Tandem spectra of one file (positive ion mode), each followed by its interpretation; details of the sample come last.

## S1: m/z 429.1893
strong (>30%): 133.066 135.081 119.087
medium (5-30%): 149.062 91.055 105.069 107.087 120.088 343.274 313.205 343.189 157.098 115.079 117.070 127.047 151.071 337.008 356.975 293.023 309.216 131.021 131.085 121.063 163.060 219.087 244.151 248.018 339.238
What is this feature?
Best ion formula, uncertain: C24H29O7+. Elutes at 4.2 min.

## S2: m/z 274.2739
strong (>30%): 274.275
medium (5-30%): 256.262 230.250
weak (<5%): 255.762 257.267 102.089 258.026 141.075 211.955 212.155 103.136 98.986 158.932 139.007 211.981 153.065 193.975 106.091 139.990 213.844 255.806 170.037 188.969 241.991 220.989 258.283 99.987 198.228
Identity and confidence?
Ion formula C16H36NO2+; adduct and structure open. Elutes at 4.1 min.

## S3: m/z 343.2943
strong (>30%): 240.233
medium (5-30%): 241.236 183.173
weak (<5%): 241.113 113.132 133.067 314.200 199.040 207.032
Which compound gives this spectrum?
Ion formula C19H39N2O3+; adduct and structure open. A better scan would help confirm this. Elutes at 4.0 min.
Peaks: 183.173 = C12H23O+ loss of C7H16N2O2 | 240.233 = C15H30NO+ loss of C4H9NO2

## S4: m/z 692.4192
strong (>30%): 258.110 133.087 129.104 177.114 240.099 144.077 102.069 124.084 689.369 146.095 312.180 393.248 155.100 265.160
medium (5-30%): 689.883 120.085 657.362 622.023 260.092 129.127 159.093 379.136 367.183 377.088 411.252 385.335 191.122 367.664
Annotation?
Best ion formula, uncertain: C42H54N5O4+. A better scan would help confirm this. Elutes at 2.9 min.
Peaks: 129.127 = C8H17O+ | 144.077 = C5H10N3O2+ | 240.099 = C10H14N3O4+ | 258.110 = C13H14N4O2+• | 265.160 = C19H21O+ | 312.180 = C17H22N5O+ | 379.136 = C29H17N+• | 385.335 = C24H41N4+ | 393.248 = C20H33N4O4+

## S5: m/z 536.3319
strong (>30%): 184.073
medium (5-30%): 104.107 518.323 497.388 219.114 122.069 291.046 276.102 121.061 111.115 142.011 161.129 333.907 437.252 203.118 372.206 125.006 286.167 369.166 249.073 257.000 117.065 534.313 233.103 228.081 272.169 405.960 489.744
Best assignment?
Probably PC 18:1, C26H50NO8P, as [M+H]+. A better scan would help confirm this. Elutes at 4.2 min.
Peaks: 104.107 = C5H14NO+ | 219.114 = C10H20O3P+ | 249.073 = C6H18O8P+ | 286.167 = C14H24NO5+ | 369.166 = C15H30O8P+ loss of C11H21N | 518.323 = C26H49NO7P+ loss of H2O

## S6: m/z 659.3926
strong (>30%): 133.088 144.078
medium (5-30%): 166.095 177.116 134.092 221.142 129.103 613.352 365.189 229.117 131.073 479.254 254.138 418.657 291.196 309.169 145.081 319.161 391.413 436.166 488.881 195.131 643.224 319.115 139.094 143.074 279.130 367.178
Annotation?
Neutral losses: C2H6O to 613.352. Low-mass fragments fit 129.103 C6H13N2O+. Formula: undetermined. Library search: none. Elutes at 2.9 min.

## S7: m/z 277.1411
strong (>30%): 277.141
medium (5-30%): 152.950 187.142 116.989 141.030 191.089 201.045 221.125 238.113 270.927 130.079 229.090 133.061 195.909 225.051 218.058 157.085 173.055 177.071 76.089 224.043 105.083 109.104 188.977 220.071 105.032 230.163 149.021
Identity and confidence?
Ion formula C14H22NaO4+; adduct and structure open. Another ion of the same compound would help confirm this. Elutes at 4.0 min.

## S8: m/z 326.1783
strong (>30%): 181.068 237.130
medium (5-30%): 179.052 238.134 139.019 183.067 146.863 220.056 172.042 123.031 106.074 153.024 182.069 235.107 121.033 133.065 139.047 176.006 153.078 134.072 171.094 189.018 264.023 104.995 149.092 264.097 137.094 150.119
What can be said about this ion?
Best ion formula, uncertain: C17H28NO3S+. Elutes at 3.9 min.
Peaks: 121.033 = C4H9O2S+ | 133.065 = C9H9O+ loss of C8H19NO2S | 172.042 = C7H10NO2S+ loss of C10H18O | 179.052 = C10H11OS+ loss of C7H17NO2 | 181.068 = C10H13OS+ loss of C7H15NO2 | 237.130 = C14H21OS+ loss of C3H7NO2

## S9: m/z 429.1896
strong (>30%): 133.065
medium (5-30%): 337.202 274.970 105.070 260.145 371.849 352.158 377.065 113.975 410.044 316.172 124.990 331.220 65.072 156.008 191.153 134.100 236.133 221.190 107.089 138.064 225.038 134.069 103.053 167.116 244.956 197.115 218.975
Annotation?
Best ion formula, uncertain: C24H29O7+. Elutes at 3.8 min.
Peaks: 103.053 = C8H7+ | 105.070 = C8H9+ | 133.065 = C9H9O+ | 225.038 = C10H9O6+

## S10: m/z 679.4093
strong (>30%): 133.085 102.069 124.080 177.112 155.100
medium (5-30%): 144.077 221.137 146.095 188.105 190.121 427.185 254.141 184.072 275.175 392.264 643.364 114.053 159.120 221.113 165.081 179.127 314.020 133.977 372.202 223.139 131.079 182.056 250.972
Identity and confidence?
Best ion formula, uncertain: C30H63O16+. The call may need more than this one scan. Elutes at 3.6 min.

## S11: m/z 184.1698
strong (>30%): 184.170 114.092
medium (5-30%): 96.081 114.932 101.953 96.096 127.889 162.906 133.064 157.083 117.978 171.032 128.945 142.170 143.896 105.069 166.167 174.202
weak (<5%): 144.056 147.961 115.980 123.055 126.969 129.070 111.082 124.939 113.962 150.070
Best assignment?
Ion C11H22NO+, likely [M+H]+ of C11H21NO; structure open. Elutes at 3.8 min.
Peaks: 96.081 = C6H10N+ loss of C5H12O | 114.092 = C6H12NO+ loss of C5H10 | 184.170 = C11H22NO+ precursor

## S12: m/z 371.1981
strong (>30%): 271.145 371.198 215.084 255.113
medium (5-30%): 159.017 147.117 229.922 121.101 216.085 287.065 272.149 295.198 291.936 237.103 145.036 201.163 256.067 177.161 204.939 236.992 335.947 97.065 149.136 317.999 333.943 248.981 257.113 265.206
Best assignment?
Best ion formula, uncertain: C21H27N2O4+. A better scan would help confirm this. Elutes at 4.2 min.

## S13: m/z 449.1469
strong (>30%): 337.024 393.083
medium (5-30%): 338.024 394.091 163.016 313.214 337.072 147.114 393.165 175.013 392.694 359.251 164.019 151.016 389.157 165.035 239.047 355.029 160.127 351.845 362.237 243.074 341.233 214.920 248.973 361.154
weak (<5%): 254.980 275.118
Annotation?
Best ion formula, uncertain: C19H31O8P2+. A better scan would help confirm this. Elutes at 4.1 min.
Possible structures for C19H30O8P2 [M+H]+ (probability): 0.32 CC(C)(C)c1ccc(OP2(=O)OCC3(COP(=O)(O)OC3)CO2)c(C(C)(C)C)c1 | 0.68 other
Peaks: 151.016 = C4H8O4P+ | 163.016 = C5H8O4P+ | 239.047 = C11H12O4P+ | 248.973 = C7H7O6P2+ | 337.024 = C11H15O8P2+ loss of C8H16 | 394.091 = C15H24O8P2+•

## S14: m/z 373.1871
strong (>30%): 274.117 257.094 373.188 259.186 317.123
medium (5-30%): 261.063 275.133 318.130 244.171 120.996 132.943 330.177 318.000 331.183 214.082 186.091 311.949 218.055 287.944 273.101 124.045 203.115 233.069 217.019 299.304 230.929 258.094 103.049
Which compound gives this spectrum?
Ion C19H25N4O4+, likely [M+H]+ of C19H24N4O4; structure open. A better scan would help confirm this. Elutes at 4.2 min.
Peaks: 103.049 = C3H7N2O2+ | 186.091 = C12H12NO+ loss of C7H13N3O3 | 214.082 = C8H12N3O4+ loss of C11H13N | 218.055 = C10H8N3O3+ loss of C9H17NO | 233.069 = C12H11NO4+• | 257.094 = C17H11N3+• | 261.063 = C11H9N4O4+ loss of C8H16 | 273.101 = C18H13N2O+ loss of CH12N2O3 | 274.117 = C14H16N3O3+ loss of C5H9NO | 317.123 = C15H17N4O4+ loss of C4H8 | 318.130 = C15H18N4O4+• | 373.188 = C19H25N4O4+ precursor

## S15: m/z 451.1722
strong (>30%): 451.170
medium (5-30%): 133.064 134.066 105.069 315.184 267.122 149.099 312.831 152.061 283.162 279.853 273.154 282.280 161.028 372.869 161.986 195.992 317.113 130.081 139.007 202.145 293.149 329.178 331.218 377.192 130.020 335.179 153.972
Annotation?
Best ion formula, uncertain: C24H28NaO7+. Another ion of the same compound would help confirm this. Elutes at 4.2 min.

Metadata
Species: Homo sapiens
MS platform: maXis
Method: organic extract, maXis
Material: gastrointestinal mucosal biopsy or stool
Study: Human dataset
Accession: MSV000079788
